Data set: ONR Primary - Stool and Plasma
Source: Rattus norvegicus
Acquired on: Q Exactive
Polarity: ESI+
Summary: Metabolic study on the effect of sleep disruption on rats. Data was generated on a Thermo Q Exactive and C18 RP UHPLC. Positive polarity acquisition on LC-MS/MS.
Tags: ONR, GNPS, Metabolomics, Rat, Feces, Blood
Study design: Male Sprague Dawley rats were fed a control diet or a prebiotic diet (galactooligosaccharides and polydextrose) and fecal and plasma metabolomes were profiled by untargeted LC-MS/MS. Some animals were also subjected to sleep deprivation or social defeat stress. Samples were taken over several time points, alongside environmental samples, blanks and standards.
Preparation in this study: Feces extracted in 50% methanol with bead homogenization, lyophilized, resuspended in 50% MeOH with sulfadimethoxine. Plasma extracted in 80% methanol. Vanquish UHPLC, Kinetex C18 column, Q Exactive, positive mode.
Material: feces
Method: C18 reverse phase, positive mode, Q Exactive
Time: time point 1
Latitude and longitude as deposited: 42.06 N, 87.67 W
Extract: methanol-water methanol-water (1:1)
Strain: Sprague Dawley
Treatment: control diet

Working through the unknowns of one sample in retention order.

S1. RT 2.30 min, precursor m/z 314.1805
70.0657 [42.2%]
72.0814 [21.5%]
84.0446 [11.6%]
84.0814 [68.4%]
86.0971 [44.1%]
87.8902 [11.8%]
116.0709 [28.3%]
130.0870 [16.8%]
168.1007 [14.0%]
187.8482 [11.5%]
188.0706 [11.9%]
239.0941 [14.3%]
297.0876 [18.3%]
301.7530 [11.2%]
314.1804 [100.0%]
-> Tentative composition C12H28NO8+. This spectrum alone may not be enough to confirm it. Confidence 0.84.

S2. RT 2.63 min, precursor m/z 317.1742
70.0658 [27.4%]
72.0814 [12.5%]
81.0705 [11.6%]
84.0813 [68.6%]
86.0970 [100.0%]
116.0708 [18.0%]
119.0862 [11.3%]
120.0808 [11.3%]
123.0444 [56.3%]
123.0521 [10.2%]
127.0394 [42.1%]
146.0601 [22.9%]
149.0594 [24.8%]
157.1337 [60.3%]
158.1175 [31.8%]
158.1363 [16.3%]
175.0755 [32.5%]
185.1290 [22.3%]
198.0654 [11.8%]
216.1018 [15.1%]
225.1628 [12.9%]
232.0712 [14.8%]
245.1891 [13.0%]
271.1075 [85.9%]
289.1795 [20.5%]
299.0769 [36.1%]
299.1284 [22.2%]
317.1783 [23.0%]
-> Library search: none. No formula scored well. Precursor loses CO to 289.1795. By mass alone: 158.1175 C8H16NO2+, 157.1337 C8H17N2O+, 127.0394 C6H7O3+, 123.0444 C7H7O2+, 120.0808 C8H10N+, 119.0862 C9H11+, 116.0708 C5H10NO2+, 86.0970 C5H12N+, 84.0813 C5H10N+, 81.0705 C6H9+, 72.0814 C4H10N+, 70.0658 C4H8N+. Possible markers: 86.0970 (leucine or isoleucine immonium), 84.0813 (lysine or pipecolate immonium), 70.0658 (proline immonium).

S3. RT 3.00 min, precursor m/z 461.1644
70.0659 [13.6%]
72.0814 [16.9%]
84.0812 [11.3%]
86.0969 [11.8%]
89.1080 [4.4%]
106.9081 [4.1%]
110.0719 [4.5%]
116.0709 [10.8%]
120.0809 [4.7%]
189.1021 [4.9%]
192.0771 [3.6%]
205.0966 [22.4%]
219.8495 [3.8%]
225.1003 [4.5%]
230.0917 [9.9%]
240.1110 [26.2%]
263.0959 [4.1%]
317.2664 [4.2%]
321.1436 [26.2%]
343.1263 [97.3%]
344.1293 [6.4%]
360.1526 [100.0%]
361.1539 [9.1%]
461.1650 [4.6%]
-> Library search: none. No formula scored well. By mass alone: 116.0709 C5H10NO2+, 86.0969 C5H12N+, 84.0812 C5H10N+, 72.0814 C4H10N+, 70.0659 C4H8N+.
